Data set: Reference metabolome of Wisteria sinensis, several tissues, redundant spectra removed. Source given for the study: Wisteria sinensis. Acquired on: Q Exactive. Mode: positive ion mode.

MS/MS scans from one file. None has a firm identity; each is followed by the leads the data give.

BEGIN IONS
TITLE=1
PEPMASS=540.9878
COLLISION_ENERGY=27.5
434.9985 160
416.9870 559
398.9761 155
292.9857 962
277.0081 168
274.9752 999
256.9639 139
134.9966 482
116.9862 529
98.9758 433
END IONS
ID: Likely inorganic or metal-containing ion. Confidence 0.80.

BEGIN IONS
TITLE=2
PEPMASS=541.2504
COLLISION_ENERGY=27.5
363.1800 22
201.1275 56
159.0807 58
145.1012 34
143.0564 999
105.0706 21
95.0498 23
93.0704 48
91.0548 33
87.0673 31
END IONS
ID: Best ion formula, uncertain: C24H37N4O10+. Confidence 0.83.
Peak assignments: 201.1275: C14H17O+; 159.0807: C11H11O+; 143.0564: C4H7N4O2+; 93.0704: C7H9+

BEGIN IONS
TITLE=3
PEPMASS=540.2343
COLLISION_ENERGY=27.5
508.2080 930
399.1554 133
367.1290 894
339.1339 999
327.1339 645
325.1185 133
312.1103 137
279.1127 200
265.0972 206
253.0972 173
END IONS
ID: Losses from the precursor: CH4O to 508.2080. Ranked ion formulas (unconfirmed): C28H34N3O8+ (97% of fragment height).

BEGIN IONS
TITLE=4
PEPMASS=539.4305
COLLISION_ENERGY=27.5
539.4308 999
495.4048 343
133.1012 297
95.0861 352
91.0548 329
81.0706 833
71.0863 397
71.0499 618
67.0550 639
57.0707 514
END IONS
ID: Low-mass fragments fit 133.1012 C10H13+, 95.0861 C7H11+, 91.0548 C7H7+.

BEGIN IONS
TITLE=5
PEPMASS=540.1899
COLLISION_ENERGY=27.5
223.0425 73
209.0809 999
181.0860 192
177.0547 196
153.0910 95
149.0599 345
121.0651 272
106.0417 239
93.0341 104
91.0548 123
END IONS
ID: Low-mass fragments fit 121.0651 C8H9O+, 93.0341 C6H5O+, 91.0548 C7H7+. Ranked ion formulas (unconfirmed): C25H34NO10S+ (93% of fragment height); C19H35NNaO15+ (93% of fragment height).

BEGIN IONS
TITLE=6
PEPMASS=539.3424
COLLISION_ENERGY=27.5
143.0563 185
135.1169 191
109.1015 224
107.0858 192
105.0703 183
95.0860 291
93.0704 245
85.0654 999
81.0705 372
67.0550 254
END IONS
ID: Low-mass fragments fit 135.1169 C10H15+, 109.1015 C8H13+, 107.0858 C8H11+, 105.0703 C8H9+, 95.0860 C7H11+, 93.0704 C7H9+, 85.0654 C5H9O+.

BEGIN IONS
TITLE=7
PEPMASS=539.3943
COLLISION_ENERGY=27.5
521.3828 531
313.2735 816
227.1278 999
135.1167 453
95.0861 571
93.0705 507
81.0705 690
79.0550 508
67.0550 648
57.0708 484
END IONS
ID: Best ion formula, uncertain: C31H55O7+.
Peak assignments: 521.3828: C31H53O6+ loss of H2O; 313.2735: C19H37O3+; 227.1278: C12H19O4+; 135.1167: C10H15+; 95.0861: C7H11+; 93.0705: C7H9+; 81.0705: C6H9+; 79.0550: C6H7+; 67.0550: C5H7+; 57.0708: C4H9+

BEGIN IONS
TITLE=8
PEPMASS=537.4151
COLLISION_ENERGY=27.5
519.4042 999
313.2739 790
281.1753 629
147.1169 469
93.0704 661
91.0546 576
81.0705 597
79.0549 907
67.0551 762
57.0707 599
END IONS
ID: Best ion formula, uncertain: C32H57O6+.
Peak assignments: 519.4042: C32H55O5+ loss of H2O; 313.2739: C19H37O3+; 281.1753: C16H25O4+; 147.1169: C11H15+; 93.0704: C7H9+; 91.0546: C7H7+; 81.0705: C6H9+; 79.0549: C6H7+; 67.0551: C5H7+; 57.0707: C4H9+
